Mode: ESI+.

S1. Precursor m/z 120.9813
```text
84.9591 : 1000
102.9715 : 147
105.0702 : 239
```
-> Likely inorganic or metal-containing ion. A better scan would help confirm this. Confidence 0.76. Observed at 55 s.

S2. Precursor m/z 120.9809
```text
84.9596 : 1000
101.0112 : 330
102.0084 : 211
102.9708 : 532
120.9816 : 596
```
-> Likely inorganic or metal-containing ion. A better scan would help confirm this. Confidence 0.71. Observed at 91 s.

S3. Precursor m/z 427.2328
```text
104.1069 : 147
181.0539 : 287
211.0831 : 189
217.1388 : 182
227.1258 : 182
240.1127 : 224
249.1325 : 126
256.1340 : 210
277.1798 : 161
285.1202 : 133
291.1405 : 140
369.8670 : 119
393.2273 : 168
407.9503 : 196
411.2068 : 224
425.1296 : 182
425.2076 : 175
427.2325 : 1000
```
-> The ion is C20H36NaO8+. Another ion of the same compound would help confirm this. Observed at 247 s.

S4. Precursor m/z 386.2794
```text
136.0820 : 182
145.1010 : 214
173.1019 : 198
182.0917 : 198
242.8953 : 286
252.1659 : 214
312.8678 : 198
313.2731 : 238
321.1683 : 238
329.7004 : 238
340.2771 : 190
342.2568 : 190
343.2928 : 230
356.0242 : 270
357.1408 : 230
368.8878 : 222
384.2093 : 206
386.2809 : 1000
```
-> Neutral losses: CH2O2 to 340.2771. Observed at 261 s.

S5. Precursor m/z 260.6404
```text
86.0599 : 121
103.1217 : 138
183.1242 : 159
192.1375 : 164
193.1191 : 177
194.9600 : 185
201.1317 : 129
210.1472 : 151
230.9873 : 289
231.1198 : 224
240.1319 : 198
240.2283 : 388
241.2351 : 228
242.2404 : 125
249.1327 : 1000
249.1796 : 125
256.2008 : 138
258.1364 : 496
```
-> Unassigned. Observed at 275 s.

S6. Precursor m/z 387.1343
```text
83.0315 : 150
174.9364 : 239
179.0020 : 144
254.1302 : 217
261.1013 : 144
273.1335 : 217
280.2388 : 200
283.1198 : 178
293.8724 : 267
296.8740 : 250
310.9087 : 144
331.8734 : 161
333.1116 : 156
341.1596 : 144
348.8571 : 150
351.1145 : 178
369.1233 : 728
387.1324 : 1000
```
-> Neutral losses: H2O to 369.1233, 2 H2O to 351.1145. Observed at 293 s.

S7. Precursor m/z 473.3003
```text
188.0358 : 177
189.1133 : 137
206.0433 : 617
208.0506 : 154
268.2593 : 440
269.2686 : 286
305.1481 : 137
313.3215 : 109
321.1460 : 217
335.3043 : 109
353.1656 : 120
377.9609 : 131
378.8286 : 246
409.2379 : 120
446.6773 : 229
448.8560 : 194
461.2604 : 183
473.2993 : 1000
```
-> Ion formula probably C22H46N2NaO5S+. Another ion of the same compound would help confirm this. Observed at 311 s.

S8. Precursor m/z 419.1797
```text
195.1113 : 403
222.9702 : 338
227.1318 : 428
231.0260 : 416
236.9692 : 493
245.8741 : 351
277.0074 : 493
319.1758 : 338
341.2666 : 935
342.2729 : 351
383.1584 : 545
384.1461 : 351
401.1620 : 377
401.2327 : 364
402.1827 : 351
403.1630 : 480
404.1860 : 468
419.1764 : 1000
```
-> Neutral losses: H2O + NH3 to 384.1461, 2 H2O to 383.1584. Observed at 371 s.

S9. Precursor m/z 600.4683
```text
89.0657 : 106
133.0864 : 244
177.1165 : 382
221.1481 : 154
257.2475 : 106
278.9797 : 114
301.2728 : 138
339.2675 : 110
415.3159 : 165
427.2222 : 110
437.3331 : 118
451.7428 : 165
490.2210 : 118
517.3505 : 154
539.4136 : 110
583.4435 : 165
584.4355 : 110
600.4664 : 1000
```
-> The ion is C30H66NO10+. Observed at 397 s.

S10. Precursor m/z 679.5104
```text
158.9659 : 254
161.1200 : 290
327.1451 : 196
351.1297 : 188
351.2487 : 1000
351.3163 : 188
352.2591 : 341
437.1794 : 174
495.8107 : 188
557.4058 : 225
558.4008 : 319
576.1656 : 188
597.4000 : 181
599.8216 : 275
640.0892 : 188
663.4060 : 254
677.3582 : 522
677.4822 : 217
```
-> The ion is C38H72NaO8+. Another ion of the same compound would help confirm this. Some main peaks are unassigned, so the spectrum may be mixed. Observed at 408 s.

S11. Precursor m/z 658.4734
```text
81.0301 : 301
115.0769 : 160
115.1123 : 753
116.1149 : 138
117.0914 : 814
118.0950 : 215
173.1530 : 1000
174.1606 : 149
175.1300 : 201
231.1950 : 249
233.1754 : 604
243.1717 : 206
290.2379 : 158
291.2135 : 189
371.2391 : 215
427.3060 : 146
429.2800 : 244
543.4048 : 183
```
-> Small ions: 174.1606 C8H20N3O+. Observed at 541 s.

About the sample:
Species: Homo sapiens
MS platform: maXis
This injection: time: Week 7; material: skin swab, lower back; method: reverse phase C18, positive ESI, Maxis Impact II; clinical group: healthy
Data set: Lululemon clothes study
